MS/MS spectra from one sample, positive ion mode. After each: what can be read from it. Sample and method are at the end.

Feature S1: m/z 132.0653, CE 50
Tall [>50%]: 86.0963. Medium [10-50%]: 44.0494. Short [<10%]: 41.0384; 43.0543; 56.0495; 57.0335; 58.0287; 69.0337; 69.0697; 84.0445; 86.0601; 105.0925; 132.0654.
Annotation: The ion is C5H10NO3+. Much of the strong signal is not assigned to this ion. The spectrum may be mixed. It comes off at 488 s.

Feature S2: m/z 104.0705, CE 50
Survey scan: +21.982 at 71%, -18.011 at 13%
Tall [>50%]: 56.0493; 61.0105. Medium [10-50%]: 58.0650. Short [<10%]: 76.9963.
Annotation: The ion is C4H10NO2+. A better scan would help confirm this. Much of the strong signal is not assigned to this ion. It comes off at 488 s.

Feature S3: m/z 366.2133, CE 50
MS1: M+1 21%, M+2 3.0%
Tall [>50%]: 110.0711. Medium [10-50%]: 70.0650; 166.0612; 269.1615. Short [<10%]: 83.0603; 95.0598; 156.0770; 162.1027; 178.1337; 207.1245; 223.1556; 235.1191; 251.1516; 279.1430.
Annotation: Tentatively CCC(C)C(NC(=O)C(Cc1cnc[nH]1)NC(=O)C1CCCN1)C(=O)O or a related isomer (C17H27N5O4, [M+H]+). Class: Carboxylic acids and derivatives. Estimated probability 0.51. It comes off at 488 s.
Chance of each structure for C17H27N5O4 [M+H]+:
0.29 CC(C)CC(NC(=O)C(Cc1cnc[nH]1)NC(=O)C1CCCN1)C(=O)O
0.14 CCC(C)C(NC(=O)C(Cc1cnc[nH]1)NC(=O)C1CCCN1)C(=O)O
0.57 something else
Peak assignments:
70.0650 C4H8N+
83.0603 C4H7N2+
95.0598 C5H7N2+
110.0711 C5H8N3+
156.0770 C6H10N3O2+
162.1027 C9H12N3+
166.0612 C7H8N3O2+
178.1337 C10H16N3+
207.1245 C10H15N4O+
223.1556 C11H19N4O+
235.1191 C11H15N4O2+
269.1615 C12H21N4O3+ (loss of C5H7NO)

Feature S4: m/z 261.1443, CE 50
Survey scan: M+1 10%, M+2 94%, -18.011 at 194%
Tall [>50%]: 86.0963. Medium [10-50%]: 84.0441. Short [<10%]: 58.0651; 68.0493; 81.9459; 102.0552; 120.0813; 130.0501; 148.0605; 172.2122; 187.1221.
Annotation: Likely Leu-Glu, CC(C)CC(N)C(=O)NC(CCC(=O)O)C(=O)O or a close isomer (C11H20N2O5, [M+H]+). Class: Carboxylic acids and derivatives. Estimated probability 0.88. It comes off at 490 s.
Chance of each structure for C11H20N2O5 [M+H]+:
0.88 Leu-Glu, CC(C)CC(N)C(=O)NC(CCC(=O)O)C(=O)O
0.12 something else
Peak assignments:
84.0441 C4H6NO+
86.0963 C5H12N+
130.0501 C5H8NO3+
148.0605 C5H10NO4+

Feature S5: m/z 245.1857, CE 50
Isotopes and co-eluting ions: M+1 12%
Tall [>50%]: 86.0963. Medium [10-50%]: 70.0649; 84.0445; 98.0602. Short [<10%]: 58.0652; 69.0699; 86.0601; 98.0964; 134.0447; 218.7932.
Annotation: Tentatively H-Leu-Ile-OH, CCC(C)C(NC(=O)C(N)CC(C)C)C(=O)O or a related isomer (C12H24N2O3, [M+H]+). Class: Carboxylic acids and derivatives. Estimated probability 0.56. It comes off at 490 s.
Peak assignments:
58.0652 C3H8N+
69.0699 C5H9+
70.0649 C4H8N+
84.0445 C4H6NO+
86.0601 C4H8NO+
86.0963 C5H12N+
98.0602 C5H8NO+
98.0964 C6H12N+

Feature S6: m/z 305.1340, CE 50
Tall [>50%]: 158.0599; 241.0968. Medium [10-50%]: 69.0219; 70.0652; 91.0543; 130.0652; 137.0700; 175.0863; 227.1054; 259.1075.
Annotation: Likely Deoxyfructosazine, OCC(O)C(O)Cc1cnc(C(O)C(O)C(O)CO)cn1 or a close isomer (C12H20N2O7, [M+H]+). Class: Diazines. A better scan would help confirm this. Estimated probability 0.72. The spectrum may be mixed. It comes off at 490 s.
Chance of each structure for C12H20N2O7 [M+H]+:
0.27 Deoxyfructosazine, OCC(O)C(O)Cc1cnc(C(O)C(O)C(O)CO)cn1
0.10 OCC(O)C(O)Cc1cncc(C(O)C(O)C(O)CO)n1
0.63 something else
Peak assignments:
70.0652 C4H8N+
91.0543 C7H7+
130.0652 C9H8N+
137.0700 C7H9N2O+
158.0599 C10H8NO+
175.0863 C10H11N2O+

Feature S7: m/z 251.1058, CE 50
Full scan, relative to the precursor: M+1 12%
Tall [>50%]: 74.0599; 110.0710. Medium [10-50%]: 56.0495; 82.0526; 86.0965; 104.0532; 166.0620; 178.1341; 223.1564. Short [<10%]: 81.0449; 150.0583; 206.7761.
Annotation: Tentative composition C9H19N2O4S+. Class: Carboxylic acids and derivatives. Estimated probability 0.63. It comes off at 491 s.
Peak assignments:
56.0495 C3H6N+
74.0599 C3H8NO+
81.0449 C4H5N2+
86.0965 C5H12N+
104.0532 C4H10NS+
150.0583 C5H12NO2S+

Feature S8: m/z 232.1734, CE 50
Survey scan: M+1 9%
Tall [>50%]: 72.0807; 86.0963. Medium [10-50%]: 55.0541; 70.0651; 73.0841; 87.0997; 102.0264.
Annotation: Tentatively ValylIsoleucine, CCC(C)C(NC(=O)C(N)C(C)C)C(=O)O or a related isomer (C11H22N2O3, [M+H]+). Class: Carboxylic acids and derivatives. The selected precursor is its M+1 isotope peak. Estimated probability 0.51. It comes off at 491 s.

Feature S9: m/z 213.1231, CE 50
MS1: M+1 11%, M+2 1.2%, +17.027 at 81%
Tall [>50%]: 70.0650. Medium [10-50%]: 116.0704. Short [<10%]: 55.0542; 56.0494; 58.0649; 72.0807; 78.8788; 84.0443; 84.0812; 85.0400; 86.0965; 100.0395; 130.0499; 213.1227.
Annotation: Tentatively Pro-Pro, O=C(O)C1CCCN1C(=O)C1CCCN1 or a related isomer (C10H16N2O3, [M+H]+). Estimated probability 0.67. It comes off at 491 s.
Chance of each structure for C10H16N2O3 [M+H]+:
0.67 Pro-Pro, O=C(O)C1CCCN1C(=O)C1CCCN1
0.33 something else
Peak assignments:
58.0649 C3H8N+
70.0650 C4H8N+
84.0443 C4H6NO+
116.0704 C5H10NO2+ (loss of C5H7NO)
213.1227 precursor

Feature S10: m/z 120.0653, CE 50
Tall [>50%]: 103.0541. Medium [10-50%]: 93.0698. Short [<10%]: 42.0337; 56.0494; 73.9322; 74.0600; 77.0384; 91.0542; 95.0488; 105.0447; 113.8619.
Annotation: The ion is C4H10NO3+. The spectrum may be mixed. It comes off at 491 s.

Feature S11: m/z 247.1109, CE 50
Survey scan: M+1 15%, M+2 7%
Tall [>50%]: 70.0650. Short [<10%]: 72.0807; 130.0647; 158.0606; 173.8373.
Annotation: Likely Methionylproline, CSCCC(N)C(=O)N1CCCC1C(=O)O or a close isomer (C10H18N2O3S, [M+H]+). Class: Carboxylic acids and derivatives. Estimated probability 0.71. It comes off at 491 s.
Chance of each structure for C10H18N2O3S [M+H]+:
0.71 Methionylproline, CSCCC(N)C(=O)N1CCCC1C(=O)O
0.04 Prolyl-Methionine, CSCCC(NC(=O)C1CCCN1)C(=O)O
0.25 something else
Peak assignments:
70.0650 C4H8N+
72.0807 C4H10N+
130.0647 C9H8N+

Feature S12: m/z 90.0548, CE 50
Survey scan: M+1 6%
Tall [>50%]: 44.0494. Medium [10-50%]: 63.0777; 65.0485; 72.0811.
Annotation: Likely formula C3H7NO2 ([M+H]+, ion C3H8NO2+). Estimated probability 0.84. It comes off at 492 s.
Chance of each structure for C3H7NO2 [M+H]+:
0.34 Sarcosine, CNCC(=O)O
0.04 beta-Alanine, NCCC(=O)O
0.62 something else
Peak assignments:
44.0494 C2H6N+ (loss of CH2O2)

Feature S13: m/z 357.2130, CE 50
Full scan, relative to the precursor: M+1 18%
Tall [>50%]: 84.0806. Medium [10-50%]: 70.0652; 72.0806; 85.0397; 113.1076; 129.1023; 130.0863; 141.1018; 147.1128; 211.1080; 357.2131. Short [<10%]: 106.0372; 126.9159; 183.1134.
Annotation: Likely formula C16H28N4O5 ([M+H]+, ion C16H29N4O5+). Estimated probability 0.73. It comes off at 492 s.
Chance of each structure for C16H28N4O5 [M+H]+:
0.26 PyroGlu-Val-Lys, CC(C)C(NC(=O)C1CCC(=O)N1)C(=O)NC(CCCCN)C(=O)O
0.74 something else
Peak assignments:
70.0652 C4H8N+
72.0806 C4H10N+
84.0806 C5H10N+
85.0397 C3H5N2O+
113.1076 C6H13N2+
129.1023 C6H13N2O+
130.0863 C6H12NO2+
141.1018 C7H13N2O+
147.1128 C6H15N2O2+
183.1134 C9H15N2O2+
211.1080 C10H15N2O3+
357.2131 precursor

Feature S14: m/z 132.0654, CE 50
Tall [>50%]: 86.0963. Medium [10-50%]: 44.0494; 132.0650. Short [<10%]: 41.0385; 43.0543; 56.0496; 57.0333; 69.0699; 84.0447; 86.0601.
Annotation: The ion is C5H10NO3+. Much of the strong signal is not assigned to this ion. The spectrum may be mixed. It comes off at 492 s.

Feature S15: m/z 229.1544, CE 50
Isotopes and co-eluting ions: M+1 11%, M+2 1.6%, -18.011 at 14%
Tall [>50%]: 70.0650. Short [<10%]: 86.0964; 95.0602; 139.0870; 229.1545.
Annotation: Tentatively Pro-ile, CCC(C)C(NC(=O)C1CCCN1)C(=O)O or a related isomer (C11H20N2O3, [M+H]+). Class: Carboxylic acids and derivatives. Estimated probability 0.56. It comes off at 493 s.
Chance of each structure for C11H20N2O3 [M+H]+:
0.42 Pro-ile, CCC(C)C(NC(=O)C1CCCN1)C(=O)O
0.58 something else
Peak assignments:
70.0650 C4H8N+
229.1545 precursor

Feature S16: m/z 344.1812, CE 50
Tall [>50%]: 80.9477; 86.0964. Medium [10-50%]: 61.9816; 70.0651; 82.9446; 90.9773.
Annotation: The ion is C15H26N3O6+. A better scan would help confirm this. Much of the strong signal is not assigned to this ion. The spectrum may be mixed. It comes off at 493 s.

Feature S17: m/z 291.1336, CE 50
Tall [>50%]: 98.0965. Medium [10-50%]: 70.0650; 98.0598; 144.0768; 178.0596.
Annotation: Tentative composition C15H19N2O4+. Estimated probability 0.80. The spectrum may be mixed. It comes off at 493 s.
Peak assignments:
70.0650 C4H8N+
98.0598 C5H8NO+
98.0965 C6H12N+

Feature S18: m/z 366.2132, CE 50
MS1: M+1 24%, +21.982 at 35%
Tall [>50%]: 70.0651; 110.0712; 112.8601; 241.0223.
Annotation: Likely formula C17H27N5O4 ([M+H]+, ion C17H28N5O4+). A better scan would help confirm this. Estimated probability 0.91. It comes off at 493 s.
Peak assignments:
70.0651 C4H8N+
110.0712 C5H8N3+

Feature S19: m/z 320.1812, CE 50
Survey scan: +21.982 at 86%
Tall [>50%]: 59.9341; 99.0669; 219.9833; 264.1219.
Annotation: The ion is C13H26N3O6+. A better scan would help confirm this. Much of the strong signal is not assigned to this ion. It comes off at 493 s.

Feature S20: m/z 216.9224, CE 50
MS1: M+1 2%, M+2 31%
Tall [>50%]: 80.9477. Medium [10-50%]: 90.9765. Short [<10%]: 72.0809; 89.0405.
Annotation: Reads as salt cluster ion (C2H2O4ClNa4+). Estimated probability 0.97. It comes off at 494 s.

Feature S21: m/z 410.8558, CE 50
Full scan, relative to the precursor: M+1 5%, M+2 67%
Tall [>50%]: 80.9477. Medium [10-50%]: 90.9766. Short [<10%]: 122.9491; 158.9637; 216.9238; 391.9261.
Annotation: Reads as inorganic or metal-containing ion. Estimated probability 0.80. It comes off at 494 s.

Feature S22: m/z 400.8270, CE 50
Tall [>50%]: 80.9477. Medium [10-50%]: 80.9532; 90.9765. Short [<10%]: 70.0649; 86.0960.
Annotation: Reads as inorganic or metal-containing ion. Estimated probability 0.80. It comes off at 494 s.

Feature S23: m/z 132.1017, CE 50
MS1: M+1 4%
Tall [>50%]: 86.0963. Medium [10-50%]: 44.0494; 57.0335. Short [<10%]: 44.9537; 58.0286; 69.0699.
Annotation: Likely Leucine, CC(C)CC(N)C(=O)O or a close isomer (C6H13NO2, [M+H]+). Class: Carboxylic acids and derivatives. Estimated probability 0.83. It comes off at 495 s.
Chance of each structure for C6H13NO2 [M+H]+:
0.83 Leucine, CC(C)CC(N)C(=O)O
0.17 something else
Peak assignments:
44.0494 C2H6N+ (loss of C4H8O2)
57.0335 C3H5O+ (loss of C3H9NO)
69.0699 C5H9+ (loss of CH5NO2)
86.0963 C5H12N+ (loss of CH2O2)

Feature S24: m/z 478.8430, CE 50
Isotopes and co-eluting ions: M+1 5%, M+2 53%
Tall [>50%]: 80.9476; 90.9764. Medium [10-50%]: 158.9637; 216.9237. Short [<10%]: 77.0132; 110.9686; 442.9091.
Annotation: Reads as inorganic or metal-containing ion. Estimated probability 0.80. It comes off at 495 s.

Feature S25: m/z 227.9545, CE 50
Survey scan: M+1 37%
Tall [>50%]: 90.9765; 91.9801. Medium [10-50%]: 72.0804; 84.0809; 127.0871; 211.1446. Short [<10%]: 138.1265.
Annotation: No confident formula. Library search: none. It comes off at 496 s.

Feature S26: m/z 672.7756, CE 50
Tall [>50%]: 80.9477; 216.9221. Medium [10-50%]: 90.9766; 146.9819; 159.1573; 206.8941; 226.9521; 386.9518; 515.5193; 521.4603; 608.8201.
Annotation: Reads as inorganic or metal-containing ion. Estimated probability 0.80. It comes off at 497 s.

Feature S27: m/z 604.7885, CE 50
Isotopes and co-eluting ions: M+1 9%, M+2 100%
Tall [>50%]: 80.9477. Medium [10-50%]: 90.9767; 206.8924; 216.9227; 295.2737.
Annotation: Reads as inorganic or metal-containing ion. Estimated probability 0.80. It comes off at 497 s.

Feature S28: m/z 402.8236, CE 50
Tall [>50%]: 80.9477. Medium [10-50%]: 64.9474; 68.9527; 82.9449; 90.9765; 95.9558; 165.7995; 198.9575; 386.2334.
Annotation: Reads as inorganic or metal-containing ion. A better scan would help confirm this. Estimated probability 0.78. It comes off at 497 s.

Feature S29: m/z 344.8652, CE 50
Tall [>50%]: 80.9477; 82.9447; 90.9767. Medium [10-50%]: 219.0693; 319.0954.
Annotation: Reads as inorganic or metal-containing ion. Estimated probability 0.65. It comes off at 497 s.

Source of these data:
Sample origin: Escherichia coli
Acquired on: Thermo Orbitrap Exploris 240
Dose: 4x MIC
Material: culture supernatant
Strain: clinical isolate
Time: 4 h
Dataset: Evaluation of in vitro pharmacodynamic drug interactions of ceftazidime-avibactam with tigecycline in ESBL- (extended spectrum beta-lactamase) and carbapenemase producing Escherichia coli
